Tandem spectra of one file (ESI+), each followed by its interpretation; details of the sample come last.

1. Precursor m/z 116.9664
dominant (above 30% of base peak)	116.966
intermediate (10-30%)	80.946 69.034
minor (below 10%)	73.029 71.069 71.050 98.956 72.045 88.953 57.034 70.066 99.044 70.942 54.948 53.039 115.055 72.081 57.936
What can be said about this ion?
Neutral losses: H2O to 98.956, 2 H2O to 80.946. No confident formula. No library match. Eluted at 4.4 min.

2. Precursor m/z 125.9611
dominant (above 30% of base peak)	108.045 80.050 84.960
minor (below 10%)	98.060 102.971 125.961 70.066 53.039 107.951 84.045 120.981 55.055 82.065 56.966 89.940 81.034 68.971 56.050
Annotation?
No confident formula. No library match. Eluted at 4.5 min.

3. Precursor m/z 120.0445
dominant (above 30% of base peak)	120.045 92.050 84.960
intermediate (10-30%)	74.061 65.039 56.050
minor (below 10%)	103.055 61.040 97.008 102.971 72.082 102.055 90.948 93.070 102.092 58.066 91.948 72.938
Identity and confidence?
[M+H-H2O]+ of C7H7NO2, probably 2-Aminobenzoic acid, Nc1ccccc1C(=O)O. Estimated probability 0.82. Eluted at 4.5 min.
Structure candidates for C7H7NO2 [M+H-H2O]+, most likely first: 82% 2-Aminobenzoic acid, Nc1ccccc1C(=O)O | 18% not listed
Assigned peaks: 120.045 C7H6NO+ (precursor) | 92.050 C6H6N+ loss of CO | 65.039 C5H5+ loss of C2HNO

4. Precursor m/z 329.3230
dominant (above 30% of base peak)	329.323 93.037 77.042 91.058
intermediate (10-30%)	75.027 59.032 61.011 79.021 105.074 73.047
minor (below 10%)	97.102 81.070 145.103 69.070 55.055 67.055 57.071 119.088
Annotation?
Fragments with one fitting formula: 97.102 C7H13+, 81.070 C6H9+, 69.070 C5H9+, 67.055 C5H7+, 55.055 C4H7+. No confident formula. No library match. Eluted at 4.5 min.

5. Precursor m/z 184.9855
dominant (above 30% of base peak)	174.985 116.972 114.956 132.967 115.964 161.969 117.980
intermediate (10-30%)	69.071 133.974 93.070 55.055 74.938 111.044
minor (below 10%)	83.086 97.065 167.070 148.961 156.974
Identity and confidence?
Reads as inorganic or metal-containing ion. Estimated probability 0.80. Eluted at 4.5 min.

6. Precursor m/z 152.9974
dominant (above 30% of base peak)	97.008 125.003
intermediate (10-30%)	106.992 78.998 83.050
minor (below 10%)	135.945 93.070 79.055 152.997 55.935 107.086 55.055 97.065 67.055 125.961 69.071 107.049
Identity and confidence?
Reads as metal adduct ion. Estimated probability 0.77. Eluted at 4.5 min.

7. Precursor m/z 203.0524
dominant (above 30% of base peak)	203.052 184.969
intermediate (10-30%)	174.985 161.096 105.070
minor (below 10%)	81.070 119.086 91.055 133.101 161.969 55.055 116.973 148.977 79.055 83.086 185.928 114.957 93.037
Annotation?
Likely calcium adduct ion: CaC6H15N2OS+. Estimated probability 0.51. Eluted at 4.5 min.

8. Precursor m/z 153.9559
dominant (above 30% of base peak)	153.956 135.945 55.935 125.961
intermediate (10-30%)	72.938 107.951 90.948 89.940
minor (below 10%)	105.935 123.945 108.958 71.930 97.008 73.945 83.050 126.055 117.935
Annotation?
Likely iron adduct ion: FeC2H5NO2Na+. Estimated probability 0.97. Eluted at 4.5 min.

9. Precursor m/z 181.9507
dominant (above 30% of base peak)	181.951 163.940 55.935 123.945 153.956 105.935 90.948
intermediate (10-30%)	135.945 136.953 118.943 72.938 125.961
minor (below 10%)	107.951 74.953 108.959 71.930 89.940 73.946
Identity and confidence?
Reads as inorganic or metal-containing ion. Estimated probability 0.80. Eluted at 4.5 min.

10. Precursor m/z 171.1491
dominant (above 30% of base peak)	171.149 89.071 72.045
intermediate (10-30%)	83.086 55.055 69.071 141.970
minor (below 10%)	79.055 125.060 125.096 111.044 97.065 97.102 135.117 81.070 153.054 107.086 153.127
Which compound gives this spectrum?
[M+H]+ of C9H18N2O, probably 3-Cyclohexyl-1,1-dimethylurea, CN(C)C(=O)NC1CCCCC1. This scan alone may not settle the call. Estimated probability 0.72. Eluted at 4.5 min.
Structure candidates for C9H18N2O [M+H]+, most likely first: 72% 3-Cyclohexyl-1,1-dimethylurea, CN(C)C(=O)NC1CCCCC1 | 28% not listed
Assigned peaks: 171.149 C9H19N2O+ (precursor) | 125.096 C8H13O+ loss of CH6N2 | 107.086 C8H11+ loss of CH8N2O | 97.102 C7H13+ loss of C2H6N2O | 97.065 C6H9O+ loss of C3H10N2 | 89.071 C3H9N2O+ loss of C6H10 | 83.086 C6H11+ from *C1CCCCC1 | 81.070 C6H9+ loss of C3H10N2O | 79.055 C6H7+ loss of C3H12N2O | 72.045 C3H6NO+ loss of C6H13N | 69.071 C5H9+ | 55.055 C4H7+

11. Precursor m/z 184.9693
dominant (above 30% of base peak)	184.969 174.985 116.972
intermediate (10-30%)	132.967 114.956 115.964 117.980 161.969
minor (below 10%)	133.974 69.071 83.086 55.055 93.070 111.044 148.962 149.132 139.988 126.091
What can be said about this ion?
Reads as inorganic or metal-containing ion. Estimated probability 0.80. Eluted at 4.5 min.

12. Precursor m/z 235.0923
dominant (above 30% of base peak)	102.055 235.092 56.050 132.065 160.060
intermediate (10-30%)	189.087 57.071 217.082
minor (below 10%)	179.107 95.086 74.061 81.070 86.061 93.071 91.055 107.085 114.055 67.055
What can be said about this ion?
Tentatively Ethylenediaminetriacetic acid, O=C(O)CNCCN(CC(=O)O)CC(=O)O (C8H14N2O6, [M+H]+). Class: Carboxylic acids and derivatives. Estimated probability 0.69. Eluted at 4.5 min.
Structure candidates for C8H14N2O6 [M+H]+, most likely first: 69% Ethylenediaminetriacetic acid, O=C(O)CNCCN(CC(=O)O)CC(=O)O | 31% not listed
Assigned peaks: 235.092 C8H15N2O6+ (precursor) | 217.082 C8H13N2O5+ loss of H2O | 189.087 C7H13N2O4+ loss of CH2O2 | 160.060 C6H10NO4+ loss of C2H5NO2 | 132.065 C5H10NO3+ | 114.055 C5H8NO2+ | 102.055 C4H8NO2+ | 95.086 C7H11+ | 93.071 C7H9+ | 91.055 C7H7+ | 86.061 C4H8NO+ | 81.070 C6H9+ | 74.061 C3H8NO+ | 67.055 C5H7+ | 57.071 C4H9+ | 56.050 C3H6N+

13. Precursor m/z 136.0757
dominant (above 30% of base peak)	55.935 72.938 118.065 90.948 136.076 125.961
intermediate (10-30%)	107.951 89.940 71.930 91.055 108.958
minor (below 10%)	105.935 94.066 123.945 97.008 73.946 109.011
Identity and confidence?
Ion formula C8H10NO+; adduct and structure open. Possibly formed in the source. Some main peaks are unassigned, so the spectrum may be mixed. Eluted at 4.5 min.

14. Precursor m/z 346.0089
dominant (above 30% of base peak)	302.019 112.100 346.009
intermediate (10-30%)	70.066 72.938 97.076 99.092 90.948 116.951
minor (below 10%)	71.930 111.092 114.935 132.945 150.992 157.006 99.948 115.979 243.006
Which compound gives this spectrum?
Likely iron adduct ion: FeC10H14N2O8+. Estimated probability 0.67. Eluted at 4.5 min.

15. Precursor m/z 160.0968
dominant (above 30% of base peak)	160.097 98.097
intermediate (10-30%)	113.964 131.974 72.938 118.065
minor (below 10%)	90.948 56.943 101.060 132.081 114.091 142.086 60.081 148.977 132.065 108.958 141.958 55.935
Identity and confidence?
Best ion formula, uncertain: C7H14NO3+. Eluted at 4.5 min.

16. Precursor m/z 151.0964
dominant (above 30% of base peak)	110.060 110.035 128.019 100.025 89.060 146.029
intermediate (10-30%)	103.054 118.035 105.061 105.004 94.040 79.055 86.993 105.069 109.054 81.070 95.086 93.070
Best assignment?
Ion C6H15O4+, likely [M+H]+ of C6H14O4; structure open. Eluted at 4.6 min.

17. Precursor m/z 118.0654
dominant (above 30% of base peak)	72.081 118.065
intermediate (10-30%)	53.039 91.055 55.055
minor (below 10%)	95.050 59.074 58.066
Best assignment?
Best ion formula, uncertain: C8H8N+. Eluted at 4.6 min.

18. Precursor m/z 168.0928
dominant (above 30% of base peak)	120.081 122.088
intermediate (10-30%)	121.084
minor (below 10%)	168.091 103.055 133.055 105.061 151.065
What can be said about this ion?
Neutral losses: CH2O2 to 122.088. No confident formula. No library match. Eluted at 4.6 min.

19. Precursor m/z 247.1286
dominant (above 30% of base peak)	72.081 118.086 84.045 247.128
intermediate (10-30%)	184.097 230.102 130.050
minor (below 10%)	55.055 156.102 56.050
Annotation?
[M+H]+ of C10H18N2O5, probably gamma-glutamylvaline, CC(C)C(NC(=O)CCC(N)C(=O)O)C(=O)O. Estimated probability 0.71. Eluted at 4.6 min.
Structure candidates for C10H18N2O5 [M+H]+, most likely first: 71% gamma-glutamylvaline, CC(C)C(NC(=O)CCC(N)C(=O)O)C(=O)O | 4% 2-amino-5-[[(1S)-1-carboxybutyl]amino]-5-oxopentanoic acid, CCCC(NC(=O)CCC(N)C(=O)O)C(=O)O | 25% not listed
Assigned peaks: 247.128 C10H19N2O5+ (precursor) | 184.097 C9H14NO3+ loss of CH5NO2 | 156.102 C8H14NO2+ loss of C2H5NO3 | 130.050 C5H8NO3+ from *C(=O)CCC(N)C(=O)O | 118.086 C5H12NO2+ from *NC(C(=O)O)C(C)C | 84.045 C4H6NO+ | 72.081 C4H10N+ valine immonium | 55.055 C4H7+

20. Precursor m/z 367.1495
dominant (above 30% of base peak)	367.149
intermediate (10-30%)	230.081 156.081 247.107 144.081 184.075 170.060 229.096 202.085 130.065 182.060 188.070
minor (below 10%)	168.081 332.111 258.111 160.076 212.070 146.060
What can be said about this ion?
Possibly a dimer of the ion at 184.075. Fragments with one fitting formula: 156.081 C11H10N+. No confident formula. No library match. Eluted at 4.6 min.

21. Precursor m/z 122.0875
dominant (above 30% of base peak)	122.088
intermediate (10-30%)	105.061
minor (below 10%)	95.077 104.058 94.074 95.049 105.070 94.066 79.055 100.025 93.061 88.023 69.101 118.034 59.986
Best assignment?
Neutral losses: NH3 to 105.061, HCN to 95.077. No confident formula. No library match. Eluted at 4.6 min.

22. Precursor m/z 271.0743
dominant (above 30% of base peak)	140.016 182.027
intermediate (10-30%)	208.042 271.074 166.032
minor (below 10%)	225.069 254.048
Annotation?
[M+H]+ of C11H14N2O4S, probably 3-(Cystein-S-yl)paracetamol, CC(=O)Nc1ccc(O)c(SCC(N)C(=O)O)c1. Estimated probability 0.75. Eluted at 4.6 min.
Structure candidates for C11H14N2O4S [M+H]+, most likely first: 75% 3-(Cystein-S-yl)paracetamol, CC(=O)Nc1ccc(O)c(SCC(N)C(=O)O)c1 | 4% CC(=O)Nc1ccc(O)cc1SCC(N)C(=O)O | 21% not listed
Assigned peaks: 271.074 C11H15N2O4S+ (precursor) | 254.048 C11H12NO4S+ loss of NH3 | 208.042 C10H10NO2S+ loss of CH5NO2 | 182.027 C8H8NO2S+ from *Sc1cc(NC(C)=O)ccc1O | 166.032 C8H8NOS+ | 140.016 C6H6NOS+

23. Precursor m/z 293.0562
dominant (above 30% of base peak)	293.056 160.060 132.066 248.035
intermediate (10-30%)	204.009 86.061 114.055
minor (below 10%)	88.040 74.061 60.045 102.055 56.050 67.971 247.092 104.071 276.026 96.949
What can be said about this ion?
[M+Na]+ of C11H14N2O4S, probably 3-(Cystein-S-yl)paracetamol, CC(=O)Nc1ccc(O)c(SCC(N)C(=O)O)c1. Another ion of the same compound would help confirm this. Estimated probability 0.70. Eluted at 4.6 min.
Assigned peaks: 293.056 C11H14N2NaO4S+ (precursor) | 204.009 C8H7NNaO2S+ loss of C3H7NO2 | 160.060 C6H10NO4+ | 132.066 C5H10NO3+ | 114.055 C5H8NO2+ | 102.055 C4H8NO2+ | 88.040 C3H6NO2+ | 86.061 C4H8NO+ | 74.061 C3H8NO+ | 60.045 C2H6NO+ | 56.050 C3H6N+

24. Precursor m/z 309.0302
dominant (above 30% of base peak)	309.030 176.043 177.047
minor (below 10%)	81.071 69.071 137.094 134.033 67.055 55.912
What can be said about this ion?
Ion formula C11H14KN2O4S+; adduct and structure open. Class: Carboxylic acids and derivatives. Another ion of the same compound would help confirm this. Estimated probability 0.96. Eluted at 4.6 min.
Assigned peaks: 309.030 C11H14KN2O4S+ (precursor) | 81.071 C6H9+ | 69.071 C5H9+ | 67.055 C5H7+

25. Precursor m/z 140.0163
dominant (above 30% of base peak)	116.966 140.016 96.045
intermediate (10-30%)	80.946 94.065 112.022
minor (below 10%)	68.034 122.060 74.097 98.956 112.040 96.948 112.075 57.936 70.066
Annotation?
Best ion formula, uncertain: C6H6NOS+. The call may need more than this one scan. Eluted at 4.7 min.

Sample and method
Species: Homo sapiens
Study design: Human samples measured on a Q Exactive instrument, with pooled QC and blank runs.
Method: Q Exactive
Project: data grenoble-08-06-2020-blabla
